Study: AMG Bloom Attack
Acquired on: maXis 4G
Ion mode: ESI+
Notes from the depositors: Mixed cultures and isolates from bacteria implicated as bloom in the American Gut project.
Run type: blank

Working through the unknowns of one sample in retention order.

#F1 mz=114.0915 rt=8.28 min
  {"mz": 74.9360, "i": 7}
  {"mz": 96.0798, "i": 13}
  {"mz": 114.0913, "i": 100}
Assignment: Mass differences fit H2O to 96.0798. Best ion formula, uncertain: C6H12NO+. This scan alone may not settle the call. Estimated probability 0.83.
Chance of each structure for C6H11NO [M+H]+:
  2-aminohexa-1,5-dien-3-ol, C=CCC(O)C(=C)N, p=8%
  2-aminohexa-1,4-dien-3-ol, C=C(N)C(O)C=CC, p=4%
  Caprolactam, OC1=NCCCCC1, p=3%
  not listed, p=85%

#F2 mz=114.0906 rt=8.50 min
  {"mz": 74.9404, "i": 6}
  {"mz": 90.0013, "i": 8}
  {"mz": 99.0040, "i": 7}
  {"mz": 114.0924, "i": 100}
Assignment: Best ion formula, uncertain: C6H12NO+. This scan alone may not settle the call.

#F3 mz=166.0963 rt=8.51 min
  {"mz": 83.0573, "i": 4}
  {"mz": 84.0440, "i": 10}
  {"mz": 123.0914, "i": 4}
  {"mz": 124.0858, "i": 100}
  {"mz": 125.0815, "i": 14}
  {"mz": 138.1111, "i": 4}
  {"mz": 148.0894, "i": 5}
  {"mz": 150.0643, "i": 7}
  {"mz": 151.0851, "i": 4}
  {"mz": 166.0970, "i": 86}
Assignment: Mass differences fit C2H2O to 124.0858. Likely formula C8H11N3O ([M+H]+, ion C8H12N3O+). Estimated probability 0.87.
Chance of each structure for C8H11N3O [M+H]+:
  CC(=O)Nc1ccc(C)c(N)n1 (in silico), p=8%
  CC(=O)Nc1cc(C)cc(N)n1 (in silico), p=4%
  CC(=O)Nc1nc(N)ccc1C (in silico), p=3%
  not listed, p=85%
